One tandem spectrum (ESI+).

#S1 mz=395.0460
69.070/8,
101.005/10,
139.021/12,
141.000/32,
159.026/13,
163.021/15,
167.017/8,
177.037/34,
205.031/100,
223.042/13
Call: Small ions: 69.070 C5H9+. Tentative formulas, best first: C14H19O9S2+ (84% of fragment height). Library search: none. Eluted at 1.3 min.

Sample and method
Organism: Alternaria
Acquired on: Q Exactive
Study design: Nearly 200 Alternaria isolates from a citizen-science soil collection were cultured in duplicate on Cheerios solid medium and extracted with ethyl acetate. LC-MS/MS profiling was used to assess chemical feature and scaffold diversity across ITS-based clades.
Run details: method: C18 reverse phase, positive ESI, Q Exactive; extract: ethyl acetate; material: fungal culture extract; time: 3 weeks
Study: Chemical and Genetic Fungal Diversity
